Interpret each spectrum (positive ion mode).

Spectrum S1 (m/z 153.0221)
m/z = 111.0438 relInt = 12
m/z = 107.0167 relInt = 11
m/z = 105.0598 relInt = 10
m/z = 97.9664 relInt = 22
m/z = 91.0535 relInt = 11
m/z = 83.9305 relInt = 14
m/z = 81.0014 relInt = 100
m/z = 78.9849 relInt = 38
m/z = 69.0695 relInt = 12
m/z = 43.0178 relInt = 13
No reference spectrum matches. No formula scored well. Losses from the precursor: CH2O2 to 107.0167. Fragments with one fitting formula: 91.0535 C7H7+, 43.0178 C2H3O+.

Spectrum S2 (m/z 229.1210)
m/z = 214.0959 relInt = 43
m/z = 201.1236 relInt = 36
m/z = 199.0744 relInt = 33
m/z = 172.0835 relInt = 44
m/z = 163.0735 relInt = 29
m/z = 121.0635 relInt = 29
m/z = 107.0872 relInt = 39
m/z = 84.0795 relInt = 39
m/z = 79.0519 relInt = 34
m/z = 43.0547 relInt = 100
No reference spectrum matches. No formula scored well. Fragments with one fitting formula: 43.0547 C3H7+.

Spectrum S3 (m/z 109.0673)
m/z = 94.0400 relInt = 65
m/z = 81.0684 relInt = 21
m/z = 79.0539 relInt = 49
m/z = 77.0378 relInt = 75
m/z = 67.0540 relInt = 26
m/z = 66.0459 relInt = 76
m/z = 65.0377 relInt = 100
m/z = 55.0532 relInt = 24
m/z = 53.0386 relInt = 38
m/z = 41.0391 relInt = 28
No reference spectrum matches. No formula scored well.

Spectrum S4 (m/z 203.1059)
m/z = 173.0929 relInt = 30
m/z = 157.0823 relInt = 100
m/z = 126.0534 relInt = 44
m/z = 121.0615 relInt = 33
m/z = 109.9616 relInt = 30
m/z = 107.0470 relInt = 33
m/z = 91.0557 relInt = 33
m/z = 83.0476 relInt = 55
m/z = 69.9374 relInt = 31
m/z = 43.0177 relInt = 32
Ion formula probably C13H15O2+. This spectrum alone may not be enough to confirm it. Much of the strong signal is not assigned to this ion.

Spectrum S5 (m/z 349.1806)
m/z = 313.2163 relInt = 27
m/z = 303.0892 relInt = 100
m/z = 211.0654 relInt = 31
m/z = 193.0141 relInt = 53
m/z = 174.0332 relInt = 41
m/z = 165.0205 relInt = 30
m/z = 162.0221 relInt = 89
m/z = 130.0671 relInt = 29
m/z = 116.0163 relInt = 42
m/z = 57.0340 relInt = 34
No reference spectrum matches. No formula scored well. Fragments with one fitting formula: 57.0340 C3H5O+.

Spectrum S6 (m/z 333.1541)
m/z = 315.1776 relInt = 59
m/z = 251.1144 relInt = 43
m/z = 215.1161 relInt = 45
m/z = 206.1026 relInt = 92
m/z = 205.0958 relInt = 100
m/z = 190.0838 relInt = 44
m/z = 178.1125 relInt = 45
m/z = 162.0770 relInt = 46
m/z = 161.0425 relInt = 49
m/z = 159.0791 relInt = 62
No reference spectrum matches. No formula scored well.

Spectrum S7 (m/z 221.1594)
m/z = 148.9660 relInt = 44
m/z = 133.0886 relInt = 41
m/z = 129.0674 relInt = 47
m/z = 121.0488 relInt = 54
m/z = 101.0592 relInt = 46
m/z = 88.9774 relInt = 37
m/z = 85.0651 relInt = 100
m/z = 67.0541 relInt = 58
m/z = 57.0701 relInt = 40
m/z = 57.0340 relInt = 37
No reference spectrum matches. No formula scored well.

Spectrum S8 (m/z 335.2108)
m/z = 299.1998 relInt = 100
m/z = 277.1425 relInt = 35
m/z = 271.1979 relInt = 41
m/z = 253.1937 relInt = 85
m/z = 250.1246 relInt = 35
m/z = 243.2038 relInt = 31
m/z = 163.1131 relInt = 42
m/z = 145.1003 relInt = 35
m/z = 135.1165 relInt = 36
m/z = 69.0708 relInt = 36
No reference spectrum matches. No formula scored well. Fragments with one fitting formula: 145.1003 C11H13+, 135.1165 C10H15+.

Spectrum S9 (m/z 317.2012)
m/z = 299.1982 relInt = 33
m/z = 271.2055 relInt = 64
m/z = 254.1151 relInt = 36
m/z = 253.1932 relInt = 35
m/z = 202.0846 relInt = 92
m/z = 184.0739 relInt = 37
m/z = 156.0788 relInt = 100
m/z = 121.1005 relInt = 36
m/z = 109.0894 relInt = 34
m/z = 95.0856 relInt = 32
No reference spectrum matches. No formula scored well. Fragments with one fitting formula: 121.1005 C9H13+, 95.0856 C7H11+.

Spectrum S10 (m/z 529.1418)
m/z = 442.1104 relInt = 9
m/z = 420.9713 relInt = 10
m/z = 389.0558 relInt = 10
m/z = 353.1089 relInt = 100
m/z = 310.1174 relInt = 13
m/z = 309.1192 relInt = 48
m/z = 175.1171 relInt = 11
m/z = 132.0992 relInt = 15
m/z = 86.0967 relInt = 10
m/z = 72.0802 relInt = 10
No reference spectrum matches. No formula scored well. Losses from the precursor: C6H8O6 to 353.1089. Fragments with one fitting formula: 86.0967 C5H12N+, 72.0802 C4H10N+.

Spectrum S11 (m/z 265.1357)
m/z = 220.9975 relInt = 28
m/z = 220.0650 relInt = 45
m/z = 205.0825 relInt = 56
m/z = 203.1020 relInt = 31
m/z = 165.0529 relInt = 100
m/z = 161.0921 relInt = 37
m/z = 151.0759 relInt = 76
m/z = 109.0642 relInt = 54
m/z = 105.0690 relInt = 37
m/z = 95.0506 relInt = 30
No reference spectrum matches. No formula scored well. Fragments with one fitting formula: 105.0690 C8H9+.

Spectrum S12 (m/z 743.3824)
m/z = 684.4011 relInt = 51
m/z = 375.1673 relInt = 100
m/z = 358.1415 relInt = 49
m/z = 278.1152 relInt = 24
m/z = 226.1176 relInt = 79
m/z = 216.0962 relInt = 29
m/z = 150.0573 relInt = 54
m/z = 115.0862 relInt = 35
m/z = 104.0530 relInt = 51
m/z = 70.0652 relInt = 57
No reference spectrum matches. No formula scored well. Fragments with one fitting formula: 115.0862 C5H11N2O+, 70.0652 C4H8N+. Possible markers: 70.0652 (proline immonium).

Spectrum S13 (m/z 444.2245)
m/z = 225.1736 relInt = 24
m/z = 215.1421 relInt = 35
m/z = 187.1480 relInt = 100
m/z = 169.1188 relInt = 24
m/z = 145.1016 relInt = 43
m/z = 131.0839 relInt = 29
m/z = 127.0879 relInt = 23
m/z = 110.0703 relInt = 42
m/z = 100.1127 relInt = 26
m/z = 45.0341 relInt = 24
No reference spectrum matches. No formula scored well. Fragments with one fitting formula: 145.1016 C11H13+, 110.0703 C5H8N3+, 100.1127 C6H14N+, 45.0341 C2H5O+. Possible markers: 110.0703 (histidine immonium).

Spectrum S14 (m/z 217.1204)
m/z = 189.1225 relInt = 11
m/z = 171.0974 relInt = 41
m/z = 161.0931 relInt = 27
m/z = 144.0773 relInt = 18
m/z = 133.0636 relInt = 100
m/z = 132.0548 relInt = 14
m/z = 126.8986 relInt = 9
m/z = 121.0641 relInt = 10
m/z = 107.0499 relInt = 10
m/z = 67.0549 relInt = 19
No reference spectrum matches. No formula scored well. Fragments with one fitting formula: 132.0548 C7H6N3+, 67.0549 C5H7+.

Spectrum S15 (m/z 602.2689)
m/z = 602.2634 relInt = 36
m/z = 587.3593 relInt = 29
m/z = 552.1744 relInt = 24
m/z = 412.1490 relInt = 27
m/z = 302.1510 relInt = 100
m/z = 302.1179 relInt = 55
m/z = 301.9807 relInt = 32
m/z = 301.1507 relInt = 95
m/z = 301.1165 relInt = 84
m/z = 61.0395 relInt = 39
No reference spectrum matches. No formula scored well.

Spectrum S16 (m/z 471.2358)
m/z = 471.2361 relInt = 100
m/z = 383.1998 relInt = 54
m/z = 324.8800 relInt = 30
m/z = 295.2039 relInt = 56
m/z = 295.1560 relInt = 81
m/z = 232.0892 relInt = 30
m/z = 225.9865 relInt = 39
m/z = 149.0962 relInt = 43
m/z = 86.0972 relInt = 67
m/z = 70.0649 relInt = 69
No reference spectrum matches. No formula scored well. Losses from the precursor: C6H8O6 to 295.2039. Fragments with one fitting formula: 149.0962 C10H13O+, 86.0972 C5H12N+, 70.0649 C4H8N+. Possible markers: 86.0972 (leucine or isoleucine immonium), 70.0649 (proline immonium).

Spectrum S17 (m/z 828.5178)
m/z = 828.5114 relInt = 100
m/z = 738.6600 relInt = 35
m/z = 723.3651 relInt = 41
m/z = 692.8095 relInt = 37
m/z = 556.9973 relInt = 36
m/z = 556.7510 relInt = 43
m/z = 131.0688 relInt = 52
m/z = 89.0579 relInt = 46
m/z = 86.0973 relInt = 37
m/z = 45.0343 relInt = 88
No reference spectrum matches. No formula scored well.

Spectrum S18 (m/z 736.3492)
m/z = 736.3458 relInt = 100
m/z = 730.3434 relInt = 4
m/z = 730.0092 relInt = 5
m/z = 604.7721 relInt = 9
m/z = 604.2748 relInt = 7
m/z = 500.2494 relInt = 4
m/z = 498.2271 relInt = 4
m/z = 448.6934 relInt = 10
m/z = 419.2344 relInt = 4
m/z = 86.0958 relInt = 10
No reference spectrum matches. No formula scored well. Fragments with one fitting formula: 86.0958 C5H12N+. Possible markers: 86.0958 (leucine or isoleucine immonium).

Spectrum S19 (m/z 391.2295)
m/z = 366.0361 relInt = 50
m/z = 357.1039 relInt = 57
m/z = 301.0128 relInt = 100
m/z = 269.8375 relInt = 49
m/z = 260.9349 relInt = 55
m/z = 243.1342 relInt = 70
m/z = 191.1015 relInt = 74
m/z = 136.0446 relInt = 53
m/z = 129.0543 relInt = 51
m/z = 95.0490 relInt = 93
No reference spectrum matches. No formula scored well. Fragments with one fitting formula: 95.0490 C6H7O+.

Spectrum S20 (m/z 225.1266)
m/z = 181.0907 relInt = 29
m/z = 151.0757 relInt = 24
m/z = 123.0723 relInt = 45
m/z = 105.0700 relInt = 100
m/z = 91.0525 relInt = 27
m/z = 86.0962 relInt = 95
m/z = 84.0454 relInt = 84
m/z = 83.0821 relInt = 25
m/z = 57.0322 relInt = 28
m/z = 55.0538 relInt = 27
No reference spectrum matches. No formula scored well. Fragments with one fitting formula: 105.0700 C8H9+, 86.0962 C5H12N+, 55.0538 C4H7+. Possible markers: 86.0962 (leucine or isoleucine immonium).

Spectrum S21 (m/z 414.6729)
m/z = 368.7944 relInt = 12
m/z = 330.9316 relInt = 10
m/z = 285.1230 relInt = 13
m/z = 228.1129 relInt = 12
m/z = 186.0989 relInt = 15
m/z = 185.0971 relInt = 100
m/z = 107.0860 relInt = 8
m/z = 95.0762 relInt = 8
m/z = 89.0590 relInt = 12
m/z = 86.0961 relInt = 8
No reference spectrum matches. No formula scored well. Fragments with one fitting formula: 107.0860 C8H11+, 89.0590 C4H9O2+, 86.0961 C5H12N+.

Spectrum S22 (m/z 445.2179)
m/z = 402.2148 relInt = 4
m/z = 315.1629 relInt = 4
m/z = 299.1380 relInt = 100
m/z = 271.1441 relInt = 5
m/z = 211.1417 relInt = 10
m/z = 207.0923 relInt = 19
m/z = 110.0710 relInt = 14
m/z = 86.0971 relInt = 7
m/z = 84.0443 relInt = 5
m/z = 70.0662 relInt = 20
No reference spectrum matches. No formula scored well. Fragments with one fitting formula: 110.0710 C5H8N3+, 86.0971 C5H12N+.

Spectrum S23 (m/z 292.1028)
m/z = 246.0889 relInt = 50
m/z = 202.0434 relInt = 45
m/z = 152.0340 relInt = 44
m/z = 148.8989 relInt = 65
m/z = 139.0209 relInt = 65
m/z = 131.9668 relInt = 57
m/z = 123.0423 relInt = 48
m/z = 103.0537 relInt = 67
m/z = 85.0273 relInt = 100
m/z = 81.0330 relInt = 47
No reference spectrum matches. No formula scored well.

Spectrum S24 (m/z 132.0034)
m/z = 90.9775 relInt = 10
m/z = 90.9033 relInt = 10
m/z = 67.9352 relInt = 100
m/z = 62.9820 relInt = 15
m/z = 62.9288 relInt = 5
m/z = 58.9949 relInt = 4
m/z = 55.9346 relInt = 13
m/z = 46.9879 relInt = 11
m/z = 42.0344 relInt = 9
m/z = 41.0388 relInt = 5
Reads as inorganic or metal-containing ion.

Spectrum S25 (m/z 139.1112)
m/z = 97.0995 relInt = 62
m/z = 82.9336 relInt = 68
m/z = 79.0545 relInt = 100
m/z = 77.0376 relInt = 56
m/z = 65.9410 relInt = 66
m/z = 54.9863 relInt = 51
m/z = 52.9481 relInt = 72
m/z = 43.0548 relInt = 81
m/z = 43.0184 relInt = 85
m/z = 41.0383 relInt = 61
Ion formula C9H15O+; adduct and structure open. Much of the strong signal is not assigned to this ion.

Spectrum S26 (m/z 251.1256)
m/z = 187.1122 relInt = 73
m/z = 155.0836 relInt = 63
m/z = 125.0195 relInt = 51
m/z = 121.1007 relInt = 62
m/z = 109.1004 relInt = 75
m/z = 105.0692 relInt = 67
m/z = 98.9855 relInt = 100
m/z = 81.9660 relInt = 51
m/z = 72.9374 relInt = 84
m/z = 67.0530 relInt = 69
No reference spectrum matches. No formula scored well. Losses from the precursor: C6H10O4 to 105.0692. Fragments with one fitting formula: 121.1007 C9H13+, 109.1004 C8H13+, 105.0692 C8H9+.

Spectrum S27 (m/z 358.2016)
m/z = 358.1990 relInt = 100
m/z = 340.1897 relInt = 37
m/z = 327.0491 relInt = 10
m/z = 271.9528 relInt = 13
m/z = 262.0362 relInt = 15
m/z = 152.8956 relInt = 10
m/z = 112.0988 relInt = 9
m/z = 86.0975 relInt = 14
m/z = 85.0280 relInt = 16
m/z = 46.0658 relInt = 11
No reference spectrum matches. No formula scored well. Fragments with one fitting formula: 85.0280 C4H5O2+, 46.0658 C2H8N+.

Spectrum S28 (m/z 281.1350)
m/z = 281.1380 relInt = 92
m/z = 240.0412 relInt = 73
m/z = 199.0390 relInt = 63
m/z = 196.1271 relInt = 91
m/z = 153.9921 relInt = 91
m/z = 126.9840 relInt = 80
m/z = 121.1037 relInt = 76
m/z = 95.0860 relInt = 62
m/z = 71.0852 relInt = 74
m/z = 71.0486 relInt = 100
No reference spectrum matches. No formula scored well. Fragments with one fitting formula: 95.0860 C7H11+, 71.0852 C5H11+.

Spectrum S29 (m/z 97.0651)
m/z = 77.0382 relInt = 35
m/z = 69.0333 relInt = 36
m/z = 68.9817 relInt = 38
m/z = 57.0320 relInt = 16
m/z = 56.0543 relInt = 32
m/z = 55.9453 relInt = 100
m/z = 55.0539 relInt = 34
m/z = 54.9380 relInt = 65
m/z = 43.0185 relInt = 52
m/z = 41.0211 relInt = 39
Ion C6H9O+, likely [M+H]+ of C6H8O; structure open. Much of the strong signal is not assigned to this ion.

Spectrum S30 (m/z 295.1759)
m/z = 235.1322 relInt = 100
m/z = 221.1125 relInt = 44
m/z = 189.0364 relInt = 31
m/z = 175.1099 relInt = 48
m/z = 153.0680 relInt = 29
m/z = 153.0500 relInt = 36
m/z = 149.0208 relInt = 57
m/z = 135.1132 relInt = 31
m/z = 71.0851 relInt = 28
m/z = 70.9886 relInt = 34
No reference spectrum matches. No formula scored well. Fragments with one fitting formula: 71.0851 C5H11+.

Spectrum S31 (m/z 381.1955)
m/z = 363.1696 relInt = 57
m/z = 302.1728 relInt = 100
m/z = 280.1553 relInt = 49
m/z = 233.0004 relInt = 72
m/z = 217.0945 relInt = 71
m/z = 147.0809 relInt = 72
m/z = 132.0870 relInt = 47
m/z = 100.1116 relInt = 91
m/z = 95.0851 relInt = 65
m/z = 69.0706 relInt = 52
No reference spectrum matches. No formula scored well. Fragments with one fitting formula: 100.1116 C6H14N+, 95.0851 C7H11+.

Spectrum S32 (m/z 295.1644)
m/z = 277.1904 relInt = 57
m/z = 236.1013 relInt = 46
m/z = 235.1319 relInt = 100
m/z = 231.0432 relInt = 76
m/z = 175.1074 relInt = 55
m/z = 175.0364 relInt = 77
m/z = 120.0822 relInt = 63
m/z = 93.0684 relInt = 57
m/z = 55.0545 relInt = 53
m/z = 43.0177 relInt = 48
Ion formula probably C15H23N2O4+.

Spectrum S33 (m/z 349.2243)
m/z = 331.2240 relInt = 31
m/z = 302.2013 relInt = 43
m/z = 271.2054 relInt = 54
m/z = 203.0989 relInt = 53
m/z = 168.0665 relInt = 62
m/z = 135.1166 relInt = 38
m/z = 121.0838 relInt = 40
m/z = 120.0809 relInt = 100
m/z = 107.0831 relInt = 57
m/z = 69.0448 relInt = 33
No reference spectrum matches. No formula scored well. Fragments with one fitting formula: 135.1166 C10H15+, 120.0809 C8H10N+, 69.0448 C3H5N2+. Possible markers: 120.0809 (phenylalanine immonium).

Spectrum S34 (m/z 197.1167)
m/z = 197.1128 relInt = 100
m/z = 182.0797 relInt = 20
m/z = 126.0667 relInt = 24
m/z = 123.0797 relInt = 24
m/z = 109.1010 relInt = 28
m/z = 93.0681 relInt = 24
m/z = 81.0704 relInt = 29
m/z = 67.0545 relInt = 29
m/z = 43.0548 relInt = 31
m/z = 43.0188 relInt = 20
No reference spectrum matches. Candidate ion formulas, none certain: C11H17O3+ (37% of fragment height). Fragments with one fitting formula: 109.1010 C8H13+, 81.0704 C6H9+, 67.0545 C5H7+, 43.0548 C3H7+.

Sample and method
Organism: Homo sapiens
Instrument: 6545 Q-TOF LC/MS
Data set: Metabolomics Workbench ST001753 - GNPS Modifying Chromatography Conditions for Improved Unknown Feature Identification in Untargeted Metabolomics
